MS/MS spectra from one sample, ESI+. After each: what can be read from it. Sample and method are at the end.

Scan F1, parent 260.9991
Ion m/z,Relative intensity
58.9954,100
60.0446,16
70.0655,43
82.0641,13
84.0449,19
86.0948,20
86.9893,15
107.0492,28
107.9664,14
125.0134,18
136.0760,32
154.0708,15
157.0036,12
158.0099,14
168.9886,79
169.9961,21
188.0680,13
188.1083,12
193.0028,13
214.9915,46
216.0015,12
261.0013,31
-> Small ions: 60.0446 C2H6NO+.

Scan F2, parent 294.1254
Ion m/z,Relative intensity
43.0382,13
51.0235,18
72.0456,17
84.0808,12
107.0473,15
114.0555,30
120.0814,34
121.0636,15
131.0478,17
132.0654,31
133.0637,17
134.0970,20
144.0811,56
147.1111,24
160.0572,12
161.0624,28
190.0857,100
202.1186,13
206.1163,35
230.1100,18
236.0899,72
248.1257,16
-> Mass differences fit CH2O2 + H2O to 230.1100. Small ions: 144.0811 C10H10N+, 134.0970 C9H12N+, 120.0814 C8H10N+, 114.0555 C5H8NO2+, 84.0808 C5H10N+, 51.0235 C4H3+. Possible markers: 120.0814 (phenylalanine immonium).

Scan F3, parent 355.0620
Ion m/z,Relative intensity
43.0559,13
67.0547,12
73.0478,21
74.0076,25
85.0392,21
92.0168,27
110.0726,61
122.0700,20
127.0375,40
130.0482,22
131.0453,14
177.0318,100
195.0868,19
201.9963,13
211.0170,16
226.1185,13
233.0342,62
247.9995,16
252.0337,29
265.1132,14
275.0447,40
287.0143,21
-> Small ions: 85.0392 C3H5N2O+, 67.0547 C5H7+.

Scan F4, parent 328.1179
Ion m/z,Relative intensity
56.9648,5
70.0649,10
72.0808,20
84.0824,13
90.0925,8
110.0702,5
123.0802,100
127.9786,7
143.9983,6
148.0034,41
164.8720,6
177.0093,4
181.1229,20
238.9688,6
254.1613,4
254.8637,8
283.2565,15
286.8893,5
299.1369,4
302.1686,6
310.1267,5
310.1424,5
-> Ion formula probably C18H18NO5+. This spectrum alone may not be enough to confirm it.
Annotated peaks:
123.0802 C8H11O+
72.0808 C4H10N+
70.0649 C4H8N+

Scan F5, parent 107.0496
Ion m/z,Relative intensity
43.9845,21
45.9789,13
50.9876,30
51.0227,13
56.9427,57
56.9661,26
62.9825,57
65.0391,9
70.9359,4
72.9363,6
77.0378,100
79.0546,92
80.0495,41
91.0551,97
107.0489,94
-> Ion formula probably C7H7O+. This spectrum alone may not be enough to confirm it.

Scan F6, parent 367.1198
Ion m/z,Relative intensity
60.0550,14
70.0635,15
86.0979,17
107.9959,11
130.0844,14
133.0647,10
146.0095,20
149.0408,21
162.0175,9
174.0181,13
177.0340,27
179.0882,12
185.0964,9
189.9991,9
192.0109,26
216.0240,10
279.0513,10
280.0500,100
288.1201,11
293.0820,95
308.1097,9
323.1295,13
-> Mass differences fit CO2 to 323.1295.

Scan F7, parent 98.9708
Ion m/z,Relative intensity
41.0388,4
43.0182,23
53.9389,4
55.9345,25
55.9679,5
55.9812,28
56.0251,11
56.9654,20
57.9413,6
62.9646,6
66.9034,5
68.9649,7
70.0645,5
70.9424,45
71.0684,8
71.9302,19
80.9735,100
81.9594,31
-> Likely inorganic or metal-containing ion.

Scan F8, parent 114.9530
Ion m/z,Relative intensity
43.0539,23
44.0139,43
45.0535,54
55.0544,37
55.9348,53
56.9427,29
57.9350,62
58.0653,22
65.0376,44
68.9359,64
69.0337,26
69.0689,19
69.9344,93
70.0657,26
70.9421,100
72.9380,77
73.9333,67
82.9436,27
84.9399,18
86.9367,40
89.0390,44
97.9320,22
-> Unknown.

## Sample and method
Species: Homo sapiens
MS platform: 6545 Q-TOF LC/MS
Project: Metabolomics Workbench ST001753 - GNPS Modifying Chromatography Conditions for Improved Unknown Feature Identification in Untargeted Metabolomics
